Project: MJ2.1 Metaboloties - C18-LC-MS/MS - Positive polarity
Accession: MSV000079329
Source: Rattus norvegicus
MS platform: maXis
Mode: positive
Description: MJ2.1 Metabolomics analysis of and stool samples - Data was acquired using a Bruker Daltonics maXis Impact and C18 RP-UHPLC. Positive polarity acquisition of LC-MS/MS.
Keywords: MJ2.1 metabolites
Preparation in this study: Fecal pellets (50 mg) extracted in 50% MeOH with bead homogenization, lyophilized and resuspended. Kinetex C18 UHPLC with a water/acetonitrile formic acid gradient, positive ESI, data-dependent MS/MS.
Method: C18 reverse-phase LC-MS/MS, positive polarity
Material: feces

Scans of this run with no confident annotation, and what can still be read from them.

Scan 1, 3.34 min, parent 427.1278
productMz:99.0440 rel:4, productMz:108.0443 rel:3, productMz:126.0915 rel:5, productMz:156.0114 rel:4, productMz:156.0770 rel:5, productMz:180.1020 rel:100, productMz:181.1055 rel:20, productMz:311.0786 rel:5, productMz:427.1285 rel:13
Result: Ranked ion formulas (unconfirmed): C17H23N4O7S+ (92% of fragment height). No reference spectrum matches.

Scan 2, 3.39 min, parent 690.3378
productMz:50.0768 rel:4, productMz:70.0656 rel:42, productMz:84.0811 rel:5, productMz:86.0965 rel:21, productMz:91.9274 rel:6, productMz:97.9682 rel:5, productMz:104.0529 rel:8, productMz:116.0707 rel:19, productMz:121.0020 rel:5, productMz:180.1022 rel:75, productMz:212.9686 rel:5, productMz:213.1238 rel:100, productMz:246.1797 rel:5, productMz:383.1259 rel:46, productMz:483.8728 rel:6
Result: Fragments with one fitting formula: 116.0707 C5H10NO2+, 86.0965 C5H12N+, 70.0656 C4H8N+. Possible markers: 86.0965 (leucine or isoleucine immonium), 70.0656 (proline immonium). No formula scored well. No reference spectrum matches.

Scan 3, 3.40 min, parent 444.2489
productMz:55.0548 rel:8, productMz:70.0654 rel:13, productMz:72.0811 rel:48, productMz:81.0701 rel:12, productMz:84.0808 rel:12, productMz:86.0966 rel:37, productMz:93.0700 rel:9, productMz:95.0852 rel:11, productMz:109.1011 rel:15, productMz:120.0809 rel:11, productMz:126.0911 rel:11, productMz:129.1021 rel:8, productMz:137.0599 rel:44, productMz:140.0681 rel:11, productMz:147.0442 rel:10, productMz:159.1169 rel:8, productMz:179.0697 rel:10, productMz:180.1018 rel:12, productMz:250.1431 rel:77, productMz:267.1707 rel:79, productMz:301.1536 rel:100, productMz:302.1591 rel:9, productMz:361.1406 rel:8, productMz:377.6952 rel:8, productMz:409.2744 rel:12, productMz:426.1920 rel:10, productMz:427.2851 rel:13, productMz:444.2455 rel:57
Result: Ranked ion formulas (unconfirmed): C24H34N3O5+ (86% of fragment height). The first would be C24H33N3O5 as [M+H]+. Under C24H34N3O5+: fragment formulas: 301.1536 C17H21N2O3+, 267.1707 C14H23N2O3+, 250.1431 C14H20NO3+, 180.1018 C10H14NO2+, 179.0697 C10H11O3+, 159.1169 C12H15+, 147.0442 C9H7O2+, 137.0599 C8H9O2+, 129.1021 C6H13N2O+, 126.0911 C7H12NO+, 120.0809 C8H10N+, 109.1011 C8H13+, 95.0852 C7H11+, 93.0700 C7H9+, 86.0966 C5H12N+, 84.0808 C5H10N+, 81.0701 C6H9+, 72.0811 C4H10N+, 70.0654 C4H8N+, 55.0548 C4H7+. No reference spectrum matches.

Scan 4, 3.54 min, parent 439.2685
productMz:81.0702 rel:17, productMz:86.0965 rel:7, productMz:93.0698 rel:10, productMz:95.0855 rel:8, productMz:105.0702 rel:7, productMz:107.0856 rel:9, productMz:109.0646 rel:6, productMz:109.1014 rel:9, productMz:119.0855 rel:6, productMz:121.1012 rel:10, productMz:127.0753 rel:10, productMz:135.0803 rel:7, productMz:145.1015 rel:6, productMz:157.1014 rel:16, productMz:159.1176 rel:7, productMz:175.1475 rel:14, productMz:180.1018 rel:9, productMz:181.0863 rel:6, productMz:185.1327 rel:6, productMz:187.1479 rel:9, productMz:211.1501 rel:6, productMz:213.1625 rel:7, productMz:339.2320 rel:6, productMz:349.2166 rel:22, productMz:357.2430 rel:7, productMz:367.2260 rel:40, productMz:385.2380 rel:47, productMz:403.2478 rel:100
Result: Ion formula probably C24H39O7+. Confidence 0.88.
Possible structures for C24H38O7 [M+H]+ (probability): 0.39 CC(CCC(=O)O)C1CCC2C3C(CC(=O)C12C)C1(C)CCC(O)(O)CC1CC3(O)O; 0.10 CC(CCC(=O)O)C1CCC2C3C(O)C(=O)C4CC(O)(O)CCC4(C)C3CC(O)C12C; 0.07 CC(CCC(=O)O)C1CCC2C3C(O)CC4CC(O)(O)C(=O)CC4(C)C3CC(O)C12C; 0.44 other
Annotated peaks: 81.0702 C6H9+; 93.0698 C7H9+; 95.0855 C7H11+; 105.0702 C8H9+; 107.0856 C8H11+; 109.0646 C7H9O+; 109.1014 C8H13+; 119.0855 C9H11+; 121.1012 C9H13+; 127.0753 C7H11O2+; 135.0803 C9H11O+; 145.1015 C11H13+; 157.1014 C12H13+; 159.1176 C12H15+; 175.1475 C13H19+; 181.0863 C10H13O3+; 185.1327 C14H17+; 187.1479 C14H19+; 339.2320 C23H31O2+; 349.2166 C24H29O2+ (loss of H10O5); 357.2430 C23H33O3+ (loss of CH6O4); 367.2260 C24H31O3+ (loss of H8O4); 385.2380 C24H33O4+ (loss of 3 H2O); 403.2478 C24H35O5+ (loss of 2 H2O)

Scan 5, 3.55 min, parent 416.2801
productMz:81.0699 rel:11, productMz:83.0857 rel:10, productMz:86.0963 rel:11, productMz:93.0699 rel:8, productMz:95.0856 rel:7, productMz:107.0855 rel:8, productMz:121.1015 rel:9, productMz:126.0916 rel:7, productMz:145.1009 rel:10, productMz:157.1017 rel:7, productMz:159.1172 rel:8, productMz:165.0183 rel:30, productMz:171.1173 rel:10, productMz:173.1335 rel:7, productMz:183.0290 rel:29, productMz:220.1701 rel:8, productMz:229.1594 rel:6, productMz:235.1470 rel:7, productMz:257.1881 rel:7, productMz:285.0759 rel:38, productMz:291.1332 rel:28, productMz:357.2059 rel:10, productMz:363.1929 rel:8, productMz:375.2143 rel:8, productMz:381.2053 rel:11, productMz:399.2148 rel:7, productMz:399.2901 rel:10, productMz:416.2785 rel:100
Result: Ion formula C25H38NO4+; adduct and structure open. This scan alone may not settle the call. Confidence 0.91.
Annotated peaks: 81.0699 C6H9+; 83.0857 C6H11+; 93.0699 C7H9+; 95.0856 C7H11+; 107.0855 C8H11+; 121.1015 C9H13+; 145.1009 C11H13+; 157.1017 C12H13+; 159.1172 C12H15+; 165.0183 C8H5O4+; 171.1173 C13H15+; 173.1335 C13H17+; 220.1701 C14H22NO+; 229.1594 C16H21O+; 357.2059 C22H29O4+ (loss of C3H9N); 416.2785 C25H38NO4+ precursor

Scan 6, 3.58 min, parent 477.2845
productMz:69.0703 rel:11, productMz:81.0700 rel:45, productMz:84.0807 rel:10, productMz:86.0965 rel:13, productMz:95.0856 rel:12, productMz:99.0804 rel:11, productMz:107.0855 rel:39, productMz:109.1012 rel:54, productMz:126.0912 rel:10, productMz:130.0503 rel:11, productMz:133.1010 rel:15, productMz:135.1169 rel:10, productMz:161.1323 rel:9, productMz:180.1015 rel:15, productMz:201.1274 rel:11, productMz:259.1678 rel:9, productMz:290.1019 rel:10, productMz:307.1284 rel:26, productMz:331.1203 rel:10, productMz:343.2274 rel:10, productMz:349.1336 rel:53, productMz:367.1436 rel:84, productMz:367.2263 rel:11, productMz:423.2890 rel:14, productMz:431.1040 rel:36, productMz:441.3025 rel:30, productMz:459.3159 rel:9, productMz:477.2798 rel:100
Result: Fragments with one fitting formula: 161.1323 C12H17+, 135.1169 C10H15+, 133.1010 C10H13+, 130.0503 C5H8NO3+, 126.0912 C7H12NO+, 109.1012 C8H13+, 107.0855 C8H11+, 99.0804 C6H11O+, 95.0856 C7H11+, 86.0965 C5H12N+, 84.0807 C5H10N+, 81.0700 C6H9+, 69.0703 C5H9+. Possible markers: 86.0965 (leucine or isoleucine immonium). No formula scored well. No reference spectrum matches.

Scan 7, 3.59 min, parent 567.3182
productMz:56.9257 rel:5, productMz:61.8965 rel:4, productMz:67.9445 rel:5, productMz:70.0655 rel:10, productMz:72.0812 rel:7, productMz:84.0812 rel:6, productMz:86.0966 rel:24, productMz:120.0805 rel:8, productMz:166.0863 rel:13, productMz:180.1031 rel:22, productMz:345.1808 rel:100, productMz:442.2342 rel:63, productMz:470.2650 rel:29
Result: Fragments with one fitting formula: 120.0805 C8H10N+, 86.0966 C5H12N+, 84.0812 C5H10N+, 72.0812 C4H10N+, 70.0655 C4H8N+. Possible markers: 86.0966 (leucine or isoleucine immonium). Ranked ion formulas (unconfirmed): C31H43N4O6+ (79% of fragment height). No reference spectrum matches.

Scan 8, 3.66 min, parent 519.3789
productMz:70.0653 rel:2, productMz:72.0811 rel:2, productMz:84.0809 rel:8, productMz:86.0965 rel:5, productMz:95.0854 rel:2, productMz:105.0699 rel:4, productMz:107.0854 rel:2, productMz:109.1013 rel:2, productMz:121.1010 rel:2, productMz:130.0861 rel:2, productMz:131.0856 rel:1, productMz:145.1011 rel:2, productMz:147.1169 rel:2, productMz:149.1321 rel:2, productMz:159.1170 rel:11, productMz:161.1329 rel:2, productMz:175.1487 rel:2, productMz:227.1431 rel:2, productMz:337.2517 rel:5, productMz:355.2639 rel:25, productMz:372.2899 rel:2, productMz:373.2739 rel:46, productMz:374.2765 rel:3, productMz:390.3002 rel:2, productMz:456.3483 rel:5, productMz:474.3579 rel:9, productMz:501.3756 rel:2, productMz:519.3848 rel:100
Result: Mass differences fit CH3NO to 474.3579. Ranked ion formulas (unconfirmed): C30H51N2O5+ (92% of fragment height). Under C30H51N2O5+: peaks explained: 474.3579 C29H48NO4+, 456.3483 C29H46NO3+, 390.3002 C24H40NO3+, 373.2739 C24H37O3+, 372.2899 C24H38NO2+, 355.2639 C24H35O2+, 161.1329 C12H17+, 159.1170 C12H15+, 147.1169 C11H15+, 130.0861 C6H12NO2+, 121.1010 C9H13+, 109.1013 C8H13+, 105.0699 C8H9+, 95.0854 C7H11+, 86.0965 C5H12N+, 84.0809 C5H10N+, 70.0653 C4H8N+. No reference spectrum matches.

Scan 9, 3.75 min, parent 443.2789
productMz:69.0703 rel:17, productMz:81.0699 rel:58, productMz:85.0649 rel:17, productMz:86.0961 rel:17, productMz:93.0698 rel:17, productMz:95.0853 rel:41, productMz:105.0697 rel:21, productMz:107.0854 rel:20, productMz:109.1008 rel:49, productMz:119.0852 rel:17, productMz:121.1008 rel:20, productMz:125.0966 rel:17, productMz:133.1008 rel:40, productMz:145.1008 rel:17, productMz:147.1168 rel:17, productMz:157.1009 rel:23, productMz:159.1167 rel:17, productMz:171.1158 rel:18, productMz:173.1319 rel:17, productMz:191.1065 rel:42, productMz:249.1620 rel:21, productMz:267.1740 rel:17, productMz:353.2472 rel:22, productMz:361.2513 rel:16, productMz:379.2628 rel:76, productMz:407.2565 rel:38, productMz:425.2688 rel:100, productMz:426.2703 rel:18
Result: Mass differences fit H2O to 425.2688, CH2O2 + H2O to 379.2628. Fragments with one fitting formula: 173.1319 C13H17+, 159.1167 C12H15+, 157.1009 C12H13+, 147.1168 C11H15+, 145.1008 C11H13+, 133.1008 C10H13+, 125.0966 C8H13O+, 121.1008 C9H13+, 119.0852 C9H11+, 109.1008 C8H13+, 107.0854 C8H11+, 105.0697 C8H9+, 95.0853 C7H11+, 93.0698 C7H9+, 86.0961 C5H12N+, 85.0649 C5H9O+, 81.0699 C6H9+, 69.0703 C5H9+. Possible markers: 86.0961 (leucine or isoleucine immonium). No formula scored well. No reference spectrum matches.

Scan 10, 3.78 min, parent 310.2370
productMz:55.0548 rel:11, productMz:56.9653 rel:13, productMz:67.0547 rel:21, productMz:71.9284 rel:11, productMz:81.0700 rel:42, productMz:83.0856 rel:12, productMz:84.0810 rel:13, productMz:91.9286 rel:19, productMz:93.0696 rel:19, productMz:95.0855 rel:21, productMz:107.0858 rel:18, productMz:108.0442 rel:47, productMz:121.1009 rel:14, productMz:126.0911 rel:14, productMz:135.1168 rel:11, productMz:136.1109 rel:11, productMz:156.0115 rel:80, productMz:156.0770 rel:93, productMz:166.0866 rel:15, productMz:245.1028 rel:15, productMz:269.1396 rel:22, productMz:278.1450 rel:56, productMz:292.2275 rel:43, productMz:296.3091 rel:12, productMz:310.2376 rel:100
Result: Ion formula probably C18H32NO3+. This scan alone may not settle the call.

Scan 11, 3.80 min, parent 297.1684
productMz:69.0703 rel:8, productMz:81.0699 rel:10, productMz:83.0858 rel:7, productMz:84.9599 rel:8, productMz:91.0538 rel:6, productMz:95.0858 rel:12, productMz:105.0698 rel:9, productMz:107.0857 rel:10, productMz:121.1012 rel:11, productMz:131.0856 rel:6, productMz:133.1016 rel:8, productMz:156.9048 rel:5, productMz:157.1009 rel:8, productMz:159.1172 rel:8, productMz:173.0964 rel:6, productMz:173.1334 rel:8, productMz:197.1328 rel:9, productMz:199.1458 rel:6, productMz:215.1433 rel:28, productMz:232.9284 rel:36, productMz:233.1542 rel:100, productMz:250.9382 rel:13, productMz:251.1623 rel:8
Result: Ion formula probably C16H25O5+. Confidence 0.59.
Annotated peaks: 69.0703 C5H9+; 81.0699 C6H9+; 83.0858 C6H11+; 91.0538 C7H7+; 95.0858 C7H11+; 105.0698 C8H9+; 107.0857 C8H11+; 121.1012 C9H13+; 131.0856 C10H11+; 133.1016 C10H13+; 157.1009 C12H13+; 159.1172 C12H15+; 173.1334 C13H17+; 197.1328 C15H17+; 215.1433 C15H19O+ (loss of CH6O4); 233.1542 C15H21O2+ (loss of CH2O2 + H2O)

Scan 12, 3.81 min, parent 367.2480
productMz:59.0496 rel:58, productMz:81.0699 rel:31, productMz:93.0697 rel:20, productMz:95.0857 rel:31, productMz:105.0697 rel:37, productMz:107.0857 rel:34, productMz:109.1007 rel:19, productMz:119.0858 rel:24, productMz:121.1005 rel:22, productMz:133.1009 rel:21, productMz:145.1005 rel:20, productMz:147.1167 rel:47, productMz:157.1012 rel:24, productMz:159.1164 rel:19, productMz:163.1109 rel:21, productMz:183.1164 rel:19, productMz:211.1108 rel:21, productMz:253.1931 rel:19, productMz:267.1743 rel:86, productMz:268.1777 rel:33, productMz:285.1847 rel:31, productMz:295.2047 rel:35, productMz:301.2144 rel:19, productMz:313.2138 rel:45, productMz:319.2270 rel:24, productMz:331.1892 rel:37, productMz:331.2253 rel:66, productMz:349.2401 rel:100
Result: Ion formula C21H35O5+; adduct and structure open. Class: Steroids and steroid derivatives. Confidence 1.00.
Annotated peaks: 59.0496 C3H7O+; 81.0699 C6H9+; 93.0697 C7H9+; 95.0857 C7H11+; 105.0697 C8H9+; 107.0857 C8H11+; 109.1007 C8H13+; 119.0858 C9H11+; 121.1005 C9H13+; 133.1009 C10H13+; 145.1005 C11H13+; 147.1167 C11H15+; 157.1012 C12H13+; 159.1164 C12H15+; 163.1109 C11H15O+; 183.1164 C14H15+; 267.1743 C19H23O+; 285.1847 C19H25O2+ (loss of C2H10O3); 295.2047 C21H27O+ (loss of H8O4); 319.2270 C20H31O3+ (loss of CH4O2)

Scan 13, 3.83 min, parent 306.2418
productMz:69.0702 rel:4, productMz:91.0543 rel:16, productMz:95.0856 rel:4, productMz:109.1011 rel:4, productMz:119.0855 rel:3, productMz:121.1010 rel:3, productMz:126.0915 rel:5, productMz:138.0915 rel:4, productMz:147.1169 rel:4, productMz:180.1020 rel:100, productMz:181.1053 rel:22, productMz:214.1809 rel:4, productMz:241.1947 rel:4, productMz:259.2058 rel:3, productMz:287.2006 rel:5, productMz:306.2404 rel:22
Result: Likely formula C19H32NO2 ([M]+, ion C19H32NO2+). This scan alone may not settle the call. Confidence 0.73.
Possible structures for C19H32NO2 [M]+ (probability): 0.15 C[N+](C)(CCCCCCCCCC(=O)O)Cc1ccccc1 (in silico); 0.85 other
Annotated peaks: 91.0543 C7H7+; 126.0915 C7H12NO+; 138.0915 C8H12NO+; 147.1169 C11H15+; 180.1020 C10H14NO2+; 306.2404 C19H32NO2+ precursor

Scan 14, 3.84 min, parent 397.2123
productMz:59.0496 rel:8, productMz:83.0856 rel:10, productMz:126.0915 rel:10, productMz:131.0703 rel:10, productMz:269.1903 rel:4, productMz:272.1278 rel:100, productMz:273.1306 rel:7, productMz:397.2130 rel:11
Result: Ranked ion formulas (unconfirmed): C23H29N2O4+ (88% of fragment height). The first would be C23H28N2O4 as [M+H]+. Under C23H29N2O4+: fragment formulas: 272.1278 C16H18NO3+, 269.1903 C19H25O+, 131.0703 C6H11O3+, 126.0915 C7H12NO+, 83.0856 C6H11+, 59.0496 C3H7O+. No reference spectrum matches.

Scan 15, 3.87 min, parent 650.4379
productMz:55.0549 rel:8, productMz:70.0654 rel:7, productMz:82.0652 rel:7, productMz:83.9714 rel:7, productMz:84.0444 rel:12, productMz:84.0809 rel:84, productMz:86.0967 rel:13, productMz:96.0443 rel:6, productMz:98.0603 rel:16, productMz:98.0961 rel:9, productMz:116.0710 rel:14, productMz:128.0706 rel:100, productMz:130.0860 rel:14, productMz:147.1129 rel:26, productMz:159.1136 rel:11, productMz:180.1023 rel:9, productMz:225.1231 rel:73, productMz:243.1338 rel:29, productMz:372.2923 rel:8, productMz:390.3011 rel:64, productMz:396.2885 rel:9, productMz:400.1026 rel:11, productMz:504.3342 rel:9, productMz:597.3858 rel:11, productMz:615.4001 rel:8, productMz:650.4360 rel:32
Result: Ion formula probably C35H60N3O8+. Confidence 0.53.
Annotated peaks: 55.0549 C4H7+; 70.0654 C4H8N+; 82.0652 C5H8N+; 84.0444 C4H6NO+; 84.0809 C5H10N+; 86.0967 C5H12N+; 96.0443 C5H6NO+; 98.0603 C5H8NO+; 98.0961 C6H12N+; 116.0710 C5H10NO2+; 128.0706 C6H10NO2+; 130.0860 C6H12NO2+; 147.1129 C6H15N2O2+; 159.1136 C7H15N2O2+; 180.1023 C10H14NO2+; 225.1231 C11H17N2O3+; 243.1338 C11H19N2O4+; 390.3011 C24H40NO3+; 396.2885 C26H38NO2+; 504.3342 C29H46NO6+; 615.4001 C35H55N2O7+ (loss of H2O + NH3); 650.4360 C35H60N3O8+ precursor
